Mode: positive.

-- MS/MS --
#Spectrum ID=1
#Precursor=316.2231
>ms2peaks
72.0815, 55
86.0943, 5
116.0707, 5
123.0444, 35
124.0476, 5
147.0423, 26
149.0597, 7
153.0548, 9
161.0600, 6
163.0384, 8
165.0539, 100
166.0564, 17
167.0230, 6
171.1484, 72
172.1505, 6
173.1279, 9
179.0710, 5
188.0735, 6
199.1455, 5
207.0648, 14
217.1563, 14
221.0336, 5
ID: Best ion formula, uncertain: C15H30N3O4+. This spectrum alone may not be enough to confirm it. Estimated probability 0.64. Eluted at 2.0 min.
Peak formulas, by exact mass: 72.0815 C4H10N+; 116.0707 C5H10NO2+; 123.0444 C7H7O2+; 149.0597 C9H9O2+; 153.0548 C8H9O3+; 161.0600 C10H9O2+; 163.0384 C9H7O3+; 165.0539 C9H9O3+; 171.1484 C9H19N2O+; 173.1279 C8H17N2O2+; 217.1563 C13H19N3+•

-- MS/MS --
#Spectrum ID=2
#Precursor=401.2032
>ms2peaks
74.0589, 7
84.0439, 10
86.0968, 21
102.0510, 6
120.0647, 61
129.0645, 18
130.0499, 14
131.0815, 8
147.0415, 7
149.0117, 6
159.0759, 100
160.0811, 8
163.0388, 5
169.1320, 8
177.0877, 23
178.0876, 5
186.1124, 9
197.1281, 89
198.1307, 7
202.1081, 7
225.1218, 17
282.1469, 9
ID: Ion C17H29N4O7+, likely [M+H]+ of C17H28N4O7; structure open. Estimated probability 0.85. Eluted at 2.4 min.
Peak formulas, by exact mass: 84.0439 C4H6NO+; 86.0968 C5H12N+; 120.0647 C4H10NO3+; 130.0499 C5H8NO3+; 131.0815 C5H11N2O2+; 159.0759 C6H11N2O3+; 163.0388 C9H7O3+; 186.1124 C9H16NO3+; 197.1281 C10H17N2O2+
Possible structures for C17H28N4O7 [M+H]+ (probability): CCC(C)C(NC(=O)C1CCC(=O)N1)C(=O)NCC(=O)NC(C(=O)O)C(C)O (in silico), p=8%; CC(C)CC(NC(=O)C1CCC(=O)N1)C(=O)NCC(=O)NC(C(=O)O)C(C)O (in silico), p=4%; other, p=88%

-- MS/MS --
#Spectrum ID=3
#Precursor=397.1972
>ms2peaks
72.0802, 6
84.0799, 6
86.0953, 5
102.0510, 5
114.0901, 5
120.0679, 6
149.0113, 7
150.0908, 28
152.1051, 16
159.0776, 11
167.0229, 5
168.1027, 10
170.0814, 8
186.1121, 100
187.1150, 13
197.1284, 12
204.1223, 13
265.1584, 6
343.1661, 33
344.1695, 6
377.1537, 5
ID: Mass differences fit 3 H2O to 343.1661. Fragments with one fitting formula: 170.0814 C8H12NO3+, 150.0908 C9H12NO+, 72.0802 C4H10N+. Eluted at 2.4 min.

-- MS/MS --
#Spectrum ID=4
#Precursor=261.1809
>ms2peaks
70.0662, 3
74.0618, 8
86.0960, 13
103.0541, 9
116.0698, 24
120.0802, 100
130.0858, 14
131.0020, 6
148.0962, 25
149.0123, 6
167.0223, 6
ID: Ranked ion formulas (unconfirmed): C12H25N2O4+, score 0.73. If C12H25N2O4+: fragments: 148.0962 C6H14NO3+, 130.0858 C6H12NO2+, 120.0802 C8H10N+, 116.0698 C5H10NO2+, 103.0541 C8H7+, 86.0960 C5H12N+. Eluted at 2.5 min.

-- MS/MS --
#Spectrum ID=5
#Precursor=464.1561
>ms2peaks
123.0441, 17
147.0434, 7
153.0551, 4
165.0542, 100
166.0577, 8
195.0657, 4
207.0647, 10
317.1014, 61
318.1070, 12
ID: Fragments with one fitting formula: 123.0441 C7H7O2+. Eluted at 2.5 min.

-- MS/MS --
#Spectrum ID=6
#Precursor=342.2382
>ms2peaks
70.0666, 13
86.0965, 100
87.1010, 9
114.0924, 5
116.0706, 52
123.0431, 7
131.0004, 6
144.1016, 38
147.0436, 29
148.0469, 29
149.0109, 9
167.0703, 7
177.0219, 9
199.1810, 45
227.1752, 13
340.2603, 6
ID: Tentatively Ile-Ile-Pro, CCC(C)C(N)C(=O)NC(C(=O)N1CCCC1C(=O)O)C(C)CC or a related isomer (C17H31N3O4, [M+H]+). Likely class: Carboxylic acids and derivatives. Estimated probability 0.52. Eluted at 2.8 min.
Peak formulas, by exact mass: 86.0965 C5H12N+; 116.0706 C5H10NO2+; 123.0431 C7H7O2+; 144.1016 C7H14NO2+; 147.0436 C9H7O2+; 167.0703 C9H11O3+; 199.1810 C11H23N2O+; 227.1752 C12H23N2O2+
Possible structures for C17H31N3O4 [M+H]+ (probability): Ile-Ile-Pro, CCC(C)C(N)C(=O)NC(C(=O)N1CCCC1C(=O)O)C(C)CC, p=24%; Ile-Leu-Pro, CCC(C)C(N)C(=O)NC(CC(C)C)C(=O)N1CCCC1C(=O)O, p=8%; Leu-Ile-Pro, CCC(C)C(NC(=O)C(N)CC(C)C)C(=O)N1CCCC1C(=O)O, p=5%; Leu-Leu-Pro, CC(C)CC(N)C(=O)NC(CC(C)C)C(=O)N1CCCC1C(=O)O, p=5%; other, p=58%

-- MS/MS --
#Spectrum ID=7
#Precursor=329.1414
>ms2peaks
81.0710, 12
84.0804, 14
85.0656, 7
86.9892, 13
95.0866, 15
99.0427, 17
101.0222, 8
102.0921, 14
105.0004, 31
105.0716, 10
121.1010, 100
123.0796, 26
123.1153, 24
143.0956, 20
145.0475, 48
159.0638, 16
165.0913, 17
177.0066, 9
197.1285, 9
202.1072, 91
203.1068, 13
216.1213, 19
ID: Fragments with one fitting formula: 121.1010 C9H13+, 84.0804 C5H10N+. Eluted at 3.3 min.

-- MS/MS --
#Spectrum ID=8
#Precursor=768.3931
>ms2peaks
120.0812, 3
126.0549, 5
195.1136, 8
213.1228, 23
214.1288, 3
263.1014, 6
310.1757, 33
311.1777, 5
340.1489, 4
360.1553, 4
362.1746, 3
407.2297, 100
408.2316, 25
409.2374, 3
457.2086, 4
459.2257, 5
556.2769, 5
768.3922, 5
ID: Ion C38H54N7O10+, likely [M+H]+ of C38H53N7O10; structure open. Estimated probability 0.74. Eluted at 3.4 min.
Peak formulas, by exact mass: 126.0549 C6H8NO2+; 213.1228 C10H17N2O3+; 263.1014 C13H15N2O4+; 768.3922 C38H54N7O10+ precursor

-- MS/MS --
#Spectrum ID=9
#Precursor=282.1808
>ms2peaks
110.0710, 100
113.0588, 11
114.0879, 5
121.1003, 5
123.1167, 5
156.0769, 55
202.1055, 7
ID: Tentatively His-C8:0, CCCCCCCC(=O)NC(Cc1ncc[nH]1)C(=O)O (C14H23N3O3, [M+H]+). Estimated probability 0.57. Eluted at 3.5 min.
Peak formulas, by exact mass: 110.0710 C5H8N3+; 113.0588 C6H9O2+; 121.1003 C9H13+; 123.1167 C9H15+; 156.0769 C6H10N3O2+
Possible structures for C14H23N3O3 [M+H]+ (probability): His-C8:0, CCCCCCCC(=O)NC(Cc1ncc[nH]1)C(=O)O, p=57%; 3-(1H-imidazol-5-yl)-2-(octanoylamino)propanoic acid, CCCCCCCC(=O)NC(Cc1cnc[nH]1)C(=O)O, p=7%; other, p=36%

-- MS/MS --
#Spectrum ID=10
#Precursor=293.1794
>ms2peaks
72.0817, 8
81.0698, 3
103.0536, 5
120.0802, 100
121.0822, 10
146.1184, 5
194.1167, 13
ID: Fragments with one fitting formula: 120.0802 C8H10N+. Eluted at 3.6 min.

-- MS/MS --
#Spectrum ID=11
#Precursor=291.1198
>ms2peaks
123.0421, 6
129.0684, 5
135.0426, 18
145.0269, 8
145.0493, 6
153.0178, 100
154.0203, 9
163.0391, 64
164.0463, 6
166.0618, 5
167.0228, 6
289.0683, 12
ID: Ion C14H20NaO5+, likely [M+Na]+ of C14H20O5; structure open. Another ion of the same compound would help confirm this. Estimated probability 0.85. Eluted at 3.9 min.
Peak formulas, by exact mass: 123.0421 C5H8NaO2+; 145.0493 C6H9O4+; 153.0178 C7H5O4+; 163.0391 C9H7O3+

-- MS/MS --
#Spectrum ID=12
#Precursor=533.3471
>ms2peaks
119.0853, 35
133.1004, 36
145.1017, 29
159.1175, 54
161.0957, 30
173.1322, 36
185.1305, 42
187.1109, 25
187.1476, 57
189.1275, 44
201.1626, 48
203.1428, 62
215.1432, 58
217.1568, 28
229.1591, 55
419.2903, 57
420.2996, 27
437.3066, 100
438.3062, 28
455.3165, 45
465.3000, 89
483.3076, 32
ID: Ion C31H49O7+, likely [M+H]+ of C31H48O7; structure open. Estimated probability 0.90. Eluted at 5.0 min.
Peak formulas, by exact mass: 119.0853 C9H11+; 133.1004 C10H13+; 145.1017 C11H13+; 159.1175 C12H15+; 161.0957 C11H13O+; 173.1322 C13H17+; 187.1109 C13H15O+; 187.1476 C14H19+; 189.1275 C13H17O+; 201.1626 C15H21+; 203.1428 C14H19O+; 215.1432 C15H19O+; 229.1591 C16H21O+; 465.3000 C30H41O4+ (loss of CH8O3)

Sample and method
Source given for the study: food metagenome
Instrument: maXis
Material: food and beverage
Method: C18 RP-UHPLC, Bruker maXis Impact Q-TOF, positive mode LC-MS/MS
Extract: ethanol
Study: Global Foodomics dataset 3500
